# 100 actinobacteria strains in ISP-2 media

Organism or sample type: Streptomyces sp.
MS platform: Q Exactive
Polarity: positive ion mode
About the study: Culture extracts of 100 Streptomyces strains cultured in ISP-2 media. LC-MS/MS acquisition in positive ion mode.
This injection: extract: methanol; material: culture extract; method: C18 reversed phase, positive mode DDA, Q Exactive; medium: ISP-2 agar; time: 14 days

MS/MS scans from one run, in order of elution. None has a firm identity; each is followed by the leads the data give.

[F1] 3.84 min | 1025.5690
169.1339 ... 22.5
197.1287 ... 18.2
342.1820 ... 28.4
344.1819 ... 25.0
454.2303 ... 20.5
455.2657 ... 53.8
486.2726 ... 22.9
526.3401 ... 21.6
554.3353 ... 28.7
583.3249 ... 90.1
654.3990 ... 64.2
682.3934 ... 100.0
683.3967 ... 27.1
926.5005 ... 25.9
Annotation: Fragment formulas: 926.5005 C45H68N9O12+, 342.1820 C19H24N3O3+. Tentative composition C50H77N10O13+. (p = 0.51)

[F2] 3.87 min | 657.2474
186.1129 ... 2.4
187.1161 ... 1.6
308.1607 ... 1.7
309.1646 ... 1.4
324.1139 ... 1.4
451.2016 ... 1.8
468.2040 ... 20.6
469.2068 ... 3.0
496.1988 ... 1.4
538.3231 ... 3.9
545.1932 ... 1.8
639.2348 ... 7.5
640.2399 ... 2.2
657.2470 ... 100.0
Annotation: Neutral losses: H2O to 639.2348. Formula candidates: C36H37N2O10+, score 0.20.

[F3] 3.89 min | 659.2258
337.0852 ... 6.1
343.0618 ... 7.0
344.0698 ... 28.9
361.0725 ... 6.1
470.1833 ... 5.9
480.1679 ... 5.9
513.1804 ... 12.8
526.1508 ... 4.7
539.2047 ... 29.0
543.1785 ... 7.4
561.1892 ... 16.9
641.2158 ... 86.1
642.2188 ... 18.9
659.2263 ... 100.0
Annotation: Neutral losses: H2O to 641.2158. Formula candidates: C35H35N2O11+, score 0.14.

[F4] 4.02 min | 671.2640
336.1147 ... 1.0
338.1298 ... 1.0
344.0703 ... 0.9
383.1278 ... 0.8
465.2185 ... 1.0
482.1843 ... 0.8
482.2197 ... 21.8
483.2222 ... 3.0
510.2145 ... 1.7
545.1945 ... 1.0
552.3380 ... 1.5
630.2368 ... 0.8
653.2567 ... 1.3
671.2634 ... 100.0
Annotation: Formula candidates: C30H43N2O15+, score 0.30.

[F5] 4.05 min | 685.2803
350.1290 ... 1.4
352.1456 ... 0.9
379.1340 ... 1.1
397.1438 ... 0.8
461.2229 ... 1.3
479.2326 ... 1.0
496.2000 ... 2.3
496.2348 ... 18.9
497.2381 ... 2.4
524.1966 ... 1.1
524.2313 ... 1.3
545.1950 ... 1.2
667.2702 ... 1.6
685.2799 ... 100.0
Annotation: Formula candidates: C31H45N2O15+, score 0.44.

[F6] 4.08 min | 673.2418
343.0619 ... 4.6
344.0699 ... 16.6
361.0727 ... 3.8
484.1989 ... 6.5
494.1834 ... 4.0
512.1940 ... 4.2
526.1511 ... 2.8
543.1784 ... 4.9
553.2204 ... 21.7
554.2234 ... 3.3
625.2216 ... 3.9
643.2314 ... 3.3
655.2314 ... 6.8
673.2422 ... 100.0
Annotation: Neutral losses: H2O to 655.2314, CH2O to 643.2314. Tentative composition C32H38N6NaO7S+. (p = 0.56)

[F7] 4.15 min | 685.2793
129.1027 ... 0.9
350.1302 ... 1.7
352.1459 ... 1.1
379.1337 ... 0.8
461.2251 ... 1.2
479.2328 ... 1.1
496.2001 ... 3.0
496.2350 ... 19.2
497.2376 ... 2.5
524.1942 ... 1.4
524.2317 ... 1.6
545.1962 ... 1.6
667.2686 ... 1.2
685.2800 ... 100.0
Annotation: Formula candidates: C31H45N2O15+, score 0.11.

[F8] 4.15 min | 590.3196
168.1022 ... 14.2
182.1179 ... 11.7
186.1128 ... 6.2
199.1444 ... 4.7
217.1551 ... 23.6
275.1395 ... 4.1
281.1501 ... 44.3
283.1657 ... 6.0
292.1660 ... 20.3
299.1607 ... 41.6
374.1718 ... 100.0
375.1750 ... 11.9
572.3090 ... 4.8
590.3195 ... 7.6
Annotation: Peaks explained: 374.1718 C19H24N3O5+, 281.1501 C14H21N2O4+. C29H44N5O8+; most likely C29H43N5O8 as [M+H]+. No structure assigned. (p = 0.85)

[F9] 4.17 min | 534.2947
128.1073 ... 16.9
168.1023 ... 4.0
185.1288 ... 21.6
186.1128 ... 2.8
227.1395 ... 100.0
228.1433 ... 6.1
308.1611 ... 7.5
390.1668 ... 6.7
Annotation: Fragment formulas: 390.1668 C19H24N3O6+, 308.1611 C15H22N3O4+, 227.1395 C11H19N2O3+, 185.1288 C9H17N2O2+, 128.1073 C7H14NO+. C26H40N5O7+; most likely C26H39N5O7 as [M+H]+. No structure assigned. (p = 0.85).
Structure candidates for C26H39N5O7 [M+H]+, most likely first: CC(=O)NCCCCCNC(=O)CCC(=O)N(O)CCCCCNC(=O)C1COC(c2ccccc2O)=N1 (in silico) (0.16); other (0.84)

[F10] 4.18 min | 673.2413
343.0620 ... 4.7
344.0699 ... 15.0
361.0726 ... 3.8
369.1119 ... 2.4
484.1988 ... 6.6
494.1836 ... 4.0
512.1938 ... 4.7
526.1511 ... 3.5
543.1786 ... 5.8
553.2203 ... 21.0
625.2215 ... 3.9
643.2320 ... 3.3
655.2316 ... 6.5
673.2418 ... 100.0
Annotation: Neutral losses: H2O to 655.2316, CH2O to 643.2320. Fragment formulas: 655.2316 C32H36N6NaO6S+, 643.2320 C31H36N6NaO6S+, 625.2215 C31H34N6NaO5S+. Tentative composition C32H38N6NaO7S+. (p = 0.56)

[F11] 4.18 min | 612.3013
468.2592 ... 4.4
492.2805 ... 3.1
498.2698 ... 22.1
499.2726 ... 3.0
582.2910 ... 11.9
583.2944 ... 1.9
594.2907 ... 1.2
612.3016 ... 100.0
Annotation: Neutral losses: CH2O to 582.2910. C29H43N5NaO8+; most likely C29H43N5O8 as [M+Na]+. No structure assigned. This scan alone may not settle the call. (p = 0.84)

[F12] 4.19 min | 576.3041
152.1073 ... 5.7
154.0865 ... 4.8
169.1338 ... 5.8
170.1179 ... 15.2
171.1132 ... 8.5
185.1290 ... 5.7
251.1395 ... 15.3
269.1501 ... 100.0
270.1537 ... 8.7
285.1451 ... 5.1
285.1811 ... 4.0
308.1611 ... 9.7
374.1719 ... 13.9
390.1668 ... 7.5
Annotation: Fragments with one fitting formula: 170.1179 C9H16NO2+, 169.1338 C9H17N2O+, 152.1073 C9H14NO+.

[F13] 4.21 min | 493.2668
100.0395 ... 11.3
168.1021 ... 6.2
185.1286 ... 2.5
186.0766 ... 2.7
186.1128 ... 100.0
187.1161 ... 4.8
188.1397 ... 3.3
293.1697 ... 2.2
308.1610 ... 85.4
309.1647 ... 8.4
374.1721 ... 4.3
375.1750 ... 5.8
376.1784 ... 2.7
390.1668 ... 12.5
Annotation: Assigned ions: 308.1610 C15H22N3O4+, 186.1128 C9H16NO3+. Tentative composition C24H37N4O7+. (p = 0.51)

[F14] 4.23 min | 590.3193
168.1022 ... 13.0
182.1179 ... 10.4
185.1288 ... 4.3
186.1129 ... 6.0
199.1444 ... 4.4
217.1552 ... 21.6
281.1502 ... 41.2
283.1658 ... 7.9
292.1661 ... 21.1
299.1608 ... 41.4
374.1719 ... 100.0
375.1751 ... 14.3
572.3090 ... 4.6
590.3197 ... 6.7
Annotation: Fragments: 374.1719 C19H24N3O5+, 299.1608 C14H23N2O5+, 281.1502 C14H21N2O4+, 217.1552 C10H21N2O3+. C29H44N5O8+; most likely C29H43N5O8 as [M+H]+. No structure assigned. (p = 0.85)

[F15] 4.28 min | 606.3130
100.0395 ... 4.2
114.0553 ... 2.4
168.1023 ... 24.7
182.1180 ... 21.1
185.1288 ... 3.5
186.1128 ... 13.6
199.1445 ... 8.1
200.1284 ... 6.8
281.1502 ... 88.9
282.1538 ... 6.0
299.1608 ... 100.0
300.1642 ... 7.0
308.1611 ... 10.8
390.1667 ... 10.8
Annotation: C29H44N5O9+; most likely C29H43N5O9 as [M+H]+. No structure assigned. (p = 0.85)

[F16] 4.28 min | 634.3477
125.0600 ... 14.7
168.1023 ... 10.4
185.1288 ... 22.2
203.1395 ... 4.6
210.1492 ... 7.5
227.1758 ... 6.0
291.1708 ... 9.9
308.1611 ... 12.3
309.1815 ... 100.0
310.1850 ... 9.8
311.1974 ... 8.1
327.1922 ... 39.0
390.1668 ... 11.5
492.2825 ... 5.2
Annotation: Fragments: 327.1922 C16H27N2O5+, 309.1815 C16H25N2O4+. C31H48N5O9+; most likely C31H47N5O9 as [M+H]+. No structure assigned. Class: Carboxylic acids and derivatives. (p = 0.82)

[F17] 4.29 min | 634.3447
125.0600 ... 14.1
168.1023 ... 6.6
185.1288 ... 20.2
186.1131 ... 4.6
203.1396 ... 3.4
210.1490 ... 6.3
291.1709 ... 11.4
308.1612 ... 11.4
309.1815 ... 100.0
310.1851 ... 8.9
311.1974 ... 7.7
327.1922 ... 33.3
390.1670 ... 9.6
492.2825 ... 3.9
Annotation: C31H48N5O9+; most likely C31H47N5O9 as [M+H]+. No structure assigned. Class: Carboxylic acids and derivatives. (p = 0.82)

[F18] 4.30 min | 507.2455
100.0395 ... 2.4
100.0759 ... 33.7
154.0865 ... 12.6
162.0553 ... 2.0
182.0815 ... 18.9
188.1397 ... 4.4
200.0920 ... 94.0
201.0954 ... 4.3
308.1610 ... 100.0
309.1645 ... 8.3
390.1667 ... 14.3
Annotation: Fragments with one fitting formula: 154.0865 C8H12NO2+, 100.0759 C5H10NO+. Formula candidates: C24H35N4O8+, score 0.12.

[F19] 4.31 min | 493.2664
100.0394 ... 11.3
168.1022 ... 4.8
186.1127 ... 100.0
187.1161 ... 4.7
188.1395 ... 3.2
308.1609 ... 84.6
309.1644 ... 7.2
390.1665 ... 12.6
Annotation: Tentative composition C24H37N4O7+. (p = 0.51)

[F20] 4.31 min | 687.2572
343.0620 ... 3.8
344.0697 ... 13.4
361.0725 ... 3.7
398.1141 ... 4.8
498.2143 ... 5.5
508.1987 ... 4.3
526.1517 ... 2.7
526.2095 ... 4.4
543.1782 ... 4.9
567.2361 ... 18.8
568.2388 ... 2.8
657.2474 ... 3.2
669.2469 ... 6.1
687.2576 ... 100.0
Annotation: Neutral losses: H2O to 669.2469, CH2O to 657.2474.

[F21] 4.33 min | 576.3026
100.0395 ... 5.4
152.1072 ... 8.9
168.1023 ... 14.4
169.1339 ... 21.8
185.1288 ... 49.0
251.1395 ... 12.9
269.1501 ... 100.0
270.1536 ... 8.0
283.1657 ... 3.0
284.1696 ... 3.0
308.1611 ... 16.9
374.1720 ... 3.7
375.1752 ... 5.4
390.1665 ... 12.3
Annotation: Fragments with one fitting formula: 169.1339 C9H17N2O+, 152.1072 C9H14NO+, 100.0395 C4H6NO2+. Formula candidates: C28H42N5O8+, score 0.20.

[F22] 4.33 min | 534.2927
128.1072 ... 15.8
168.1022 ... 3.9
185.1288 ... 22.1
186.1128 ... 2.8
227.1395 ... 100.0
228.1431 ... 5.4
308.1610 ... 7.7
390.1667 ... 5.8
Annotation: C26H40N5O7+; most likely C26H39N5O7 as [M+H]+. No structure assigned. (p = 0.85).
Structure candidates for C26H39N5O7 [M+H]+, most likely first: CC(=O)NCCCCCNC(=O)CCC(=O)N(O)CCCCCNC(=O)C1COC(c2ccccc2O)=N1 (in silico) (0.16); other (0.84)

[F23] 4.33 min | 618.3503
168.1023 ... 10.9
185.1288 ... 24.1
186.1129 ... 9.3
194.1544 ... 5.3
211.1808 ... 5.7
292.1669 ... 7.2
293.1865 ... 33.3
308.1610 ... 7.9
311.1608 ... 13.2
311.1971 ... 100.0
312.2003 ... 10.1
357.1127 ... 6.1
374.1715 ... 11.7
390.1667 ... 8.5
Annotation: Peaks explained: 374.1715 C19H24N3O5+, 311.1971 C16H27N2O4+, 311.1608 C15H23N2O5+, 293.1865 C16H25N2O3+, 185.1288 C9H17N2O2+, 168.1023 C9H14NO2+. Tentative composition C31H48N5O8+. (p = 0.51)

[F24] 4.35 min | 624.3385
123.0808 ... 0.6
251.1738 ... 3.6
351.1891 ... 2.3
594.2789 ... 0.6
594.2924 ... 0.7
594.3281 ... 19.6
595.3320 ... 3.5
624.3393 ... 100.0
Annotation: Neutral losses: CH2O to 594.3281. Formula candidates: C32H50NO11+, score 0.43.

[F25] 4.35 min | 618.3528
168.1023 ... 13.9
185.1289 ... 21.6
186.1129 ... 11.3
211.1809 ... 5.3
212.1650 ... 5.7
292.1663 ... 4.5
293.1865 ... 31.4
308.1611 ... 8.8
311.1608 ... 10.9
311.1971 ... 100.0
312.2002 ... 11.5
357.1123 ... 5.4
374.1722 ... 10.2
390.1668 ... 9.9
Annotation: Tentative composition C31H48N5O8+. (p = 0.51)

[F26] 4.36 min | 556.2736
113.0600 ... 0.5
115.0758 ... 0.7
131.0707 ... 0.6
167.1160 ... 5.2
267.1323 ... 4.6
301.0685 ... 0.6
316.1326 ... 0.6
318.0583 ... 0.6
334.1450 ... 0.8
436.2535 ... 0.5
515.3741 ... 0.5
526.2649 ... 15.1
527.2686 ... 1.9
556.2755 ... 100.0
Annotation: Neutral losses: CH2O to 526.2649. C26H39N5NaO7+; most likely C26H39N5O7 as [M+Na]+. No structure assigned. Another ion of the same compound would help confirm this. (p = 0.79)

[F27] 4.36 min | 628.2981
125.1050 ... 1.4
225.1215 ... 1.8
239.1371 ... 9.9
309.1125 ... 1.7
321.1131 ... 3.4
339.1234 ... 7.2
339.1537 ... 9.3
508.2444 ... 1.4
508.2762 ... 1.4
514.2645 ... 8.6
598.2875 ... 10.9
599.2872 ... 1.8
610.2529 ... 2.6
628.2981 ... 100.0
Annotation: Neutral losses: CH2O to 598.2875. C29H43N5NaO9+; most likely C29H43N5O9 as [M+Na]+. No structure assigned. Another ion of the same compound would help confirm this. (p = 0.76)

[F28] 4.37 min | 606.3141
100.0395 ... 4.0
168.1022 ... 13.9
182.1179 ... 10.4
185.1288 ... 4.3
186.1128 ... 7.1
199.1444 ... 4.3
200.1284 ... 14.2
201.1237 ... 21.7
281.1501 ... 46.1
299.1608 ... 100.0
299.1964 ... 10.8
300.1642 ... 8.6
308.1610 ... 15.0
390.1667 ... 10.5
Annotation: Fragments: 299.1608 C14H23N2O5+, 281.1501 C14H21N2O4+. C29H44N5O9+; most likely C29H43N5O9 as [M+H]+. No structure assigned. Class: Carboxylic acids and derivatives. (p = 0.85)

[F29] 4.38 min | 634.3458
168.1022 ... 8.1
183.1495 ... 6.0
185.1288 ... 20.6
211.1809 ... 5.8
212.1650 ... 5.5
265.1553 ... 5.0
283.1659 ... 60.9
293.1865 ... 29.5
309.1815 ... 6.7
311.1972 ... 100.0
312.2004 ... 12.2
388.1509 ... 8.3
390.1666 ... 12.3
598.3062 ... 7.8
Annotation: C31H48N5O9+; most likely C31H47N5O9 as [M+H]+. No structure assigned. This scan alone may not settle the call. (p = 0.73)
